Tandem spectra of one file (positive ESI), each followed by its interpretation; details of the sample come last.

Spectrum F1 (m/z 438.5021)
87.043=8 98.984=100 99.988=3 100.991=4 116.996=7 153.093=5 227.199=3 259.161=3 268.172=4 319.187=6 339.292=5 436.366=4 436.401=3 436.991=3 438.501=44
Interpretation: Reads as inorganic or metal-containing ion. (p = 0.80). Elutes at 9.7 min.

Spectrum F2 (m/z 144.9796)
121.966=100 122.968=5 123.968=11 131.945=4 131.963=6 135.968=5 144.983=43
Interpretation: Reads as inorganic or metal-containing ion. (p = 0.80). Elutes at 9.7 min.

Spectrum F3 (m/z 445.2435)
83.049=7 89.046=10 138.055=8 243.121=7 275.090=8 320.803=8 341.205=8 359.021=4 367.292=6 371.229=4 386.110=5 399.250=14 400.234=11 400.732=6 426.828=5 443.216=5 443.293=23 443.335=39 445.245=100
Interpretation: Low-mass fragments fit 138.055 C7H8NO2+, 83.049 C5H7O+. No formula scored well. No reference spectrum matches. Elutes at 9.8 min.

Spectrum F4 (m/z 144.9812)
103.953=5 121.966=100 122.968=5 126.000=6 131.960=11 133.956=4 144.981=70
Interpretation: Reads as inorganic or metal-containing ion. (p = 0.80). Elutes at 9.9 min.

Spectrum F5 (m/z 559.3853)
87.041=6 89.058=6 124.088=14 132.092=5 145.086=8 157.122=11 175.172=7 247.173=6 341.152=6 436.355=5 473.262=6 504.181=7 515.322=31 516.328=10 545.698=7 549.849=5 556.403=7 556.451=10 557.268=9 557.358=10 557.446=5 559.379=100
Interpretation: Low-mass fragments fit 157.122 C9H17O2+, 145.086 C7H13O3+. No formula scored well. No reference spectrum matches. Elutes at 9.9 min.

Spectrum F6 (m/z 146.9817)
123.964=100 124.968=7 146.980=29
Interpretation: Reads as inorganic or metal-containing ion. This scan alone may not settle the call. (p = 0.62). Elutes at 10.0 min.

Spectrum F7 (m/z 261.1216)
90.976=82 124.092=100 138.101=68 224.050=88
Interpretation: Best ion formula, uncertain: C14H17N2O3+. This scan alone may not settle the call. Elutes at 10.0 min.

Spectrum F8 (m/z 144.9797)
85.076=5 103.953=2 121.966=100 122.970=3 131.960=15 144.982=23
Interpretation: Reads as inorganic or metal-containing ion. This scan alone may not settle the call. (p = 0.53). Elutes at 10.1 min.

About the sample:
Sample origin: Homo sapiens
MS platform: maXis
Study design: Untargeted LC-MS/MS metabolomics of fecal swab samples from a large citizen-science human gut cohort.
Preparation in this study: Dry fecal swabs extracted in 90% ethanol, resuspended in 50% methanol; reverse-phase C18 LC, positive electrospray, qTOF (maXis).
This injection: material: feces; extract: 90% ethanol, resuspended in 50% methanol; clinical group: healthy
Project: AmericanGut3K dataset
